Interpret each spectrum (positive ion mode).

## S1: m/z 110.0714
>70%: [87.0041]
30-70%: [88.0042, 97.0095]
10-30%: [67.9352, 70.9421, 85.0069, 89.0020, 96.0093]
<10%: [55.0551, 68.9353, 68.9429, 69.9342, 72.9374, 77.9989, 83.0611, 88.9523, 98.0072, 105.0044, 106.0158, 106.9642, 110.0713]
Composition C5H8N3+; not identified further. This scan alone may not settle the call. Some main peaks are unassigned, so the spectrum may be mixed. RT = 0.1 min

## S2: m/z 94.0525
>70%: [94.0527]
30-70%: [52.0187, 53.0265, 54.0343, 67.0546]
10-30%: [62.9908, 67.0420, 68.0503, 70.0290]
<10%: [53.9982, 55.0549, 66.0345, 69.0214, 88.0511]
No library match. No confident formula. Losses from the precursor: HCN to 67.0420. Fragments with one fitting formula: 66.0345 C4H4N+, 54.0343 C3H4N+, 52.0187 C3H2N+. RT = 0.1 min

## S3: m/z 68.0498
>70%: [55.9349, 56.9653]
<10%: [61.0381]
Tentative composition C4H6N+. May be an in-source fragment. Some main peaks are unassigned, so the spectrum may be mixed. RT = 0.1 min

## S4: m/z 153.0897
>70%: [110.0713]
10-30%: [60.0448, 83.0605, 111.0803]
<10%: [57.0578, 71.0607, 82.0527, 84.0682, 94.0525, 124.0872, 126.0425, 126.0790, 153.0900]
Tentative composition C9H13O2+. This scan alone may not settle the call. RT = 0.0 min

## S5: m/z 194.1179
>70%: [194.1178 [precursor]]
30-70%: [135.0441 [C8H7O2+ (loss of C3H9N)]]
10-30%: [58.0656 [C3H8N+], 149.9613]
<10%: [51.9406, 55.9352, 83.9304, 85.9460, 93.0702, 102.9485, 103.9569, 107.0502 [C7H7O+ (loss of C4H9NO)], 119.9523, 125.9655, 126.9721, 131.9513, 136.0478, 140.9527, 142.9687, 142.9800, 143.9762, 144.9846, 167.9743, 170.9753, 172.9549, 172.9774, 188.9250, 190.9901]
Tentative composition C11H16NO2+. RT = 0.1 min.
Possible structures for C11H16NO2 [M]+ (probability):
- (3-carboxyphenyl)methyl-trimethylazanium, C[N+](C)(C)Cc1cccc(C(=O)O)c1 (0.31)
- (4-carboxyphenyl)methyl-trimethylazanium, C[N+](C)(C)Cc1ccc(C(=O)O)cc1 (0.05)
- none of these (0.64)

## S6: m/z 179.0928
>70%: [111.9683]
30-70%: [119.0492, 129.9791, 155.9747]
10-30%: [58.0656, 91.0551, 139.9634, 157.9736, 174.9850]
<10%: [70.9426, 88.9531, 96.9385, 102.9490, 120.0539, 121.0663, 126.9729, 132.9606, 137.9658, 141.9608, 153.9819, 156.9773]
Tentative composition C8H11N4O+. This scan alone may not settle the call. Some main peaks are unassigned, so the spectrum may be mixed. RT = 0.1 min

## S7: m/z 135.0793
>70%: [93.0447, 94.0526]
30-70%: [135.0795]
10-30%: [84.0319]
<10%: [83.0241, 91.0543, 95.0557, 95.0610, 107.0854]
Tentative composition C9H11O+. This scan alone may not settle the call. Some main peaks are unassigned, so the spectrum may be mixed. RT = 0.0 min

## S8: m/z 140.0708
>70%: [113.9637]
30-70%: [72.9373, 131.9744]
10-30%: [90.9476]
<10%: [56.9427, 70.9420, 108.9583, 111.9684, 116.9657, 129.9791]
Likely inorganic or metal-containing ion. RT = 0.1 min

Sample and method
Source: Mus musculus
Acquired on: Q-Exactive
Preparation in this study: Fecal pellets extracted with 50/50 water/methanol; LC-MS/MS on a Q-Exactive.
Sample metadata: latitude and longitude as deposited: 32.84 N, 117.26 W; treatment: room air control; time: collection 3; setting: On counter; extract: 50/50 water/methanol; medium: high-fat diet; dose: 8 weeks; cage: 4; genotype: LDLR knockout; material: feces
Title: Mouse Fecal Metabolites
Keywords: Mouse, Fecal, Feces
